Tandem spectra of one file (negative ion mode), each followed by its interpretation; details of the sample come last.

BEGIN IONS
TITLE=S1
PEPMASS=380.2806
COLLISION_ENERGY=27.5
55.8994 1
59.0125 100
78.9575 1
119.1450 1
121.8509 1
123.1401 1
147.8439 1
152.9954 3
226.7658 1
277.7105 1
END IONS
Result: Best ion formula, uncertain: C22H38NO4-.

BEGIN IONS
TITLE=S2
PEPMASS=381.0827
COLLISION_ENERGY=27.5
57.0333 4
59.0125 80
60.0158 2
78.9174 1
103.0026 49
118.9570 2
133.0286 20 C8H5O2-
133.0496 24 C5H9O4-
134.0365 1
135.0443 10 C8H7O2-
161.0235 100 C9H5O3-
162.0266 7
175.0607 7 C7H11O5-
179.0342 6 C9H7O4-
191.0557 2
219.0514 2
277.0722 7 C14H13O6- (C3H4O4 lost)
295.0828 5 C14H15O7- (C3H2O3 lost)
END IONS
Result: C17H17O10-; most likely C17H18O10 as [M-H]-. No structure assigned. Estimated probability 0.84.
Chance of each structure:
  O=C(C=Cc1ccc(O)c(O)c1)OC1CC2OC(C(=O)O)(OC2CO)C1O as [M-H]-, p=16%
  4-Caffeoyl-1,5-quinide, O=C(C=Cc1ccc(O)c(O)c1)OC1C(O)CC2(O)CC1OC2=O as [M+HCOO]-, p=7%
  O=C(C=Cc1ccc(O)c(O)c1)OC1C(O)CC2CC1(O)C(=O)O2 as [M+HCOO]-, p=7%
  O=C(C=Cc1ccc(O)c(O)c1)OC1C(O)CC2(C(=O)O)OC(CO)C1O2 as [M-H]-, p=4%
  none of these, p=66%

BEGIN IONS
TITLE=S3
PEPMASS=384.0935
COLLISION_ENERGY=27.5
59.0125 25
71.0125 30
85.0283 40
89.0233 17
113.0232 18
149.0243 18 C8H5O3-
149.0448 39 C5H9O5-
150.0675 32
162.0678 48 C10H10O2-•
163.0393 17 C9H7O3-
163.0755 27 C10H11O2-
180.0783 100 C10H12O3-•
181.0862 75 C10H13O3-
190.0266 20 C10H6O4-•
205.0503 39 C11H9O4- (C5H9NO6 lost)
208.0372 17 C10H8O5-•
223.0621 34
252.0508 18 C11H10NO6- (C5H8O4 lost)
END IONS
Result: Best ion formula, uncertain: C16H18NO10-. Estimated probability 0.57.

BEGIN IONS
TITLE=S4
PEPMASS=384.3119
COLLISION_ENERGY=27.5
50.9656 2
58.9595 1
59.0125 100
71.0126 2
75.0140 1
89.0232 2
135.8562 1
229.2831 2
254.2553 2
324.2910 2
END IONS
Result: Best ion formula, uncertain: C22H42NO4-.

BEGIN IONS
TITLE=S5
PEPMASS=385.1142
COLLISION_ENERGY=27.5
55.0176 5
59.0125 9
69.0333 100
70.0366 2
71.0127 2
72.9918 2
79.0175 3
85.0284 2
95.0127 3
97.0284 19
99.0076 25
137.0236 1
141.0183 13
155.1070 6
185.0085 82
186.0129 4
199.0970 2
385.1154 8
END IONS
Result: Formula candidates: C18H17N4O6-, score 0.13.

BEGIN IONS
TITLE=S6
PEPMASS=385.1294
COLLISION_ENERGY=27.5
59.0125 20
69.0333 100
97.0283 23
99.0076 26
125.0234 20 C6H5O3-
137.0235 31 C7H5O3-
141.0183 14 C6H5O4-
155.1070 7 C9H15O2-
164.0105 8
165.0184 24 C8H5O4-
167.0340 11 C8H7O4-
175.0757 13 C11H11O2-
179.1071 18 C11H15O2-
185.0084 83 C7H5O6-
223.0969 10 C12H15O4- (C9H6O3 lost)
229.0869 10 C14H13O3- (C7H8O4 lost)
323.1288 10 C20H19O4- (CH2O3 lost)
367.1183 25 C21H19O6- (H2O lost)
END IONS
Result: Best ion formula, uncertain: C21H21O7-. Estimated probability 0.83.

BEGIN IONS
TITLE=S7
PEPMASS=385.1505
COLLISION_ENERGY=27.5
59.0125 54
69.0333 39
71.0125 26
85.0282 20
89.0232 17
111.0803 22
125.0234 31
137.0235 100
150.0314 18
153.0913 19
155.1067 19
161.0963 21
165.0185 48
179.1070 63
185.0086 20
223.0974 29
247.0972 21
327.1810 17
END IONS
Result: Neutral losses: C6H10O5 to 223.0974. Formula candidates: C19H21N4O5-, score 0.11.

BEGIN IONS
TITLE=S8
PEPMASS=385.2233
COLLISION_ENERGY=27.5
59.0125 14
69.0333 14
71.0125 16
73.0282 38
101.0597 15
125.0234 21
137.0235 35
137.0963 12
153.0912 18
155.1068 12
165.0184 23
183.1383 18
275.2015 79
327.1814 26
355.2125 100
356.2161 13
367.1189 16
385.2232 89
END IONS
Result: Neutral losses: CH2O to 355.2125. Formula candidates: C21H29N4O3-, score 0.22.

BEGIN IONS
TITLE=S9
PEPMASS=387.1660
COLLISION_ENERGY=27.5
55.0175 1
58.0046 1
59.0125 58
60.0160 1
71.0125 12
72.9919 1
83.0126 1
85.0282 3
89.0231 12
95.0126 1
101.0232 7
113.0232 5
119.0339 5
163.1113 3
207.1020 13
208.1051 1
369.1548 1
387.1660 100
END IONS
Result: Best ion formula, uncertain: C18H27O9-. The call may need more than this one scan.

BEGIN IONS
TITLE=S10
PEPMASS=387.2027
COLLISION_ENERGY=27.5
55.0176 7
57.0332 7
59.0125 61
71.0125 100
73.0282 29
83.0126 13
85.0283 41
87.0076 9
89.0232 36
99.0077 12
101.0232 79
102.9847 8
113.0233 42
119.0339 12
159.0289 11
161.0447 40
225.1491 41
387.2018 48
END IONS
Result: Formula candidates: C20H27N4O4-, score 0.35.

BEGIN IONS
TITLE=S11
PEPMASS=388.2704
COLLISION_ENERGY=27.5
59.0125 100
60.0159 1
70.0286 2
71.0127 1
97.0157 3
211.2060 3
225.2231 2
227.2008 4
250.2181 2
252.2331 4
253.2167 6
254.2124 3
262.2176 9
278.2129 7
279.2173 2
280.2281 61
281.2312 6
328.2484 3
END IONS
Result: Best ion formula, uncertain: C20H38NO6-.

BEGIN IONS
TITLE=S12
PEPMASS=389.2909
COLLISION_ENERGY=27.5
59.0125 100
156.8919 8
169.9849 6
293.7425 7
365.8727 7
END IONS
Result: Best ion formula, uncertain: C21H41O6-.

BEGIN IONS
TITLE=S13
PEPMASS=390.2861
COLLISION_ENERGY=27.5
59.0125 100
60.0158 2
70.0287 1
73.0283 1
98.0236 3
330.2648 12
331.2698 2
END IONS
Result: Neutral losses: C2H4O2 to 330.2648.

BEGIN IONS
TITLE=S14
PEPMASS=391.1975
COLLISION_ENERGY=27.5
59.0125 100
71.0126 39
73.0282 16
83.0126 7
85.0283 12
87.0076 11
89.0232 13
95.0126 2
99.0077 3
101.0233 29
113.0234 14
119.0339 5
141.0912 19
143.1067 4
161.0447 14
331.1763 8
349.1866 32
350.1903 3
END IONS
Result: Neutral losses: C2H2O to 349.1866. Formula candidates: C19H27N4O5-, score 0.10.

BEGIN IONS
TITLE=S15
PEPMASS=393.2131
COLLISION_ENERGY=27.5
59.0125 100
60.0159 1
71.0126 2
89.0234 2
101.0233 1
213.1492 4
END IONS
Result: Formula candidates: C19H29N4O5-, score 0.09.

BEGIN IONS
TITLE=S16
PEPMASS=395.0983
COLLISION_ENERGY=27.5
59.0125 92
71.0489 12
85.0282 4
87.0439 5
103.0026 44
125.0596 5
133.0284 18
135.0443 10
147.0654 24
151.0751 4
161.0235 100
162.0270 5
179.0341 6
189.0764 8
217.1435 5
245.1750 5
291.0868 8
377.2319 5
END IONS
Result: C18H19O10-; most likely C18H20O10 as [M-H]-. No structure assigned.

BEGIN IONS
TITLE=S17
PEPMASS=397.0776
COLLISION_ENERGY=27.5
59.0124 8
67.0175 4
71.0125 5
93.0333 26
109.0281 2
111.0442 6 C6H7O2-
119.0495 6 C8H7O-
121.0280 2
125.0234 3
137.0232 6
149.0235 19 C8H5O3-
155.0343 6 C7H7O4-
163.0392 7 C9H7O3-
164.0471 11 C9H8O3-•
173.0447 100 C7H9O5-
174.0487 3
191.0556 9 C7H11O6-
223.0607 16 C11H11O5- (C6H6O6 lost)
END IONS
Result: Best ion formula, uncertain: C17H17O11-. Estimated probability 0.57.

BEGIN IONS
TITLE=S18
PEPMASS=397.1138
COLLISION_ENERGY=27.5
59.0125 3
67.0176 6
71.0125 4
83.0488 2
85.0281 2
93.0334 34
111.0441 6 C6H7O2-
119.0491 3
121.0285 3
137.0235 5 C7H5O3-
149.0235 21 C8H5O3-
155.0341 5 C7H7O4-
163.0392 2
164.0470 14 C9H8O3-•
173.0448 100 C7H9O5-
174.0481 5
191.0556 13 C7H11O6-
223.0608 14 C11H11O5- (C7H10O5 lost)
END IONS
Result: Tentatively 4-Sinapoylquinic acid, COc1cc(C=CC(=O)OC2C(O)CC(O)(C(=O)O)CC2O)cc(OC)c1O or a related isomer (C18H22O10, [M-H]-). Class: Organooxygen compounds. Estimated probability 0.52.
Chance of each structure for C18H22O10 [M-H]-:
  4-Sinapoylquinic acid, COc1cc(C=CC(=O)OC2C(O)CC(O)(C(=O)O)CC2O)cc(OC)c1O, p=30%
  3-O-sinapoylquinic acid, COc1cc(C=CC(=O)OC2CC(O)(C(=O)O)CC(O)C2O)cc(OC)c1O, p=8%
  none of these, p=62%

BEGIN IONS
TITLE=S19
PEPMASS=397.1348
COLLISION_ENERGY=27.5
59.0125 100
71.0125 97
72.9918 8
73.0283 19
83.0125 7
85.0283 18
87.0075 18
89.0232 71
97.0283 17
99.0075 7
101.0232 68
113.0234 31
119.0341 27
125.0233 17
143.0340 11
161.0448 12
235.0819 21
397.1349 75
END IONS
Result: Neutral losses: C6H10O5 to 235.0819. Formula candidates: C16H21N4O8-, score 0.10.

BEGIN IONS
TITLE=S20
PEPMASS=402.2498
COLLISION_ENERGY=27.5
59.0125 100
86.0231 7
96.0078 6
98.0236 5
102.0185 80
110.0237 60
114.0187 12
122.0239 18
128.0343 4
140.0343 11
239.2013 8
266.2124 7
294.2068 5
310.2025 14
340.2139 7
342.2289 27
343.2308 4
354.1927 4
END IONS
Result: Best ion formula, uncertain: C20H36NO7-.

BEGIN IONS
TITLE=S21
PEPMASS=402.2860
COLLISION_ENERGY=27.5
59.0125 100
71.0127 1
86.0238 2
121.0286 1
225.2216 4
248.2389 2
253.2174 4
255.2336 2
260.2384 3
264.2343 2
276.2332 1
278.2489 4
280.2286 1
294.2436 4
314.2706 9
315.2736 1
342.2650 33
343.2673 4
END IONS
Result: The ion is C21H40NO6-.

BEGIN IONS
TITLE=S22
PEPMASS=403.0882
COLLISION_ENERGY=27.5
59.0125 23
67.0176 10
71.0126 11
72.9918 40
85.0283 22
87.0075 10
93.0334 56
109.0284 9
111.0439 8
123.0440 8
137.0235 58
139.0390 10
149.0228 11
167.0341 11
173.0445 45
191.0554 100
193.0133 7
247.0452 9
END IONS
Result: Formula candidates: C17H15N4O8-, score 0.12.

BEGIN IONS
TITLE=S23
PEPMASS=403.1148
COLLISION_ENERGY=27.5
59.0126 17
132.0444 24 C8H6NO-
137.0962 18 C9H13O-
155.1068 100
160.0389 13
190.0504 23 C10H8NO3-
199.0970 71
224.0949 16 C14H12N2O-•
239.1186 30 C15H15N2O- (C4H4O7 lost)
253.0614 30 C14H9N2O3- (C5H10O5 lost)
268.0847 12 C15H12N2O3-•
283.1089 68 C16H15N2O3- (C3H4O5 lost)
305.0645 11
309.0884 20 C17H13N2O4- (C2H6O4 lost)
327.0984 89 C17H15N2O5- (C2H4O3 lost)
371.0884 64 C18H15N2O7- (CH4O lost)
372.0921 11
403.1134 51 precursor
END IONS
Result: C19H19N2O8-; most likely C19H20N2O8 as [M-H]-. No structure assigned. Estimated probability 0.89.

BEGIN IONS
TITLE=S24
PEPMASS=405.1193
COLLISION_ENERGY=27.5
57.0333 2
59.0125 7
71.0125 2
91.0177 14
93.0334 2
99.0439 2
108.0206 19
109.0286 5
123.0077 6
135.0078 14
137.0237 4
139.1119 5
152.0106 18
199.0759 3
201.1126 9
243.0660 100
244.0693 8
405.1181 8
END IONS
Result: Neutral losses: C6H10O5 to 243.0660. By mass alone: 108.0206 C4H2N3O-. Formula candidates: C21H17N4O5-, score 0.09.

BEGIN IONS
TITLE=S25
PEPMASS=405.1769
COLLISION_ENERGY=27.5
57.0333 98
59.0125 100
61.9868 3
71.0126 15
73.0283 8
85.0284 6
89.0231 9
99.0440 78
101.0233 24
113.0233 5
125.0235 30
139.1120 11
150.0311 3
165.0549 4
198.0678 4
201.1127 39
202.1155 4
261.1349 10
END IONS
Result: Formula candidates: C19H25N4O6-, score 0.33.

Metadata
Source given for the study: Dioscorea bulbifera
Acquired on: Q Exactive
Data set: Reference metabolome of Dioscorea bulbifera, several tissues, redundant spectra removed
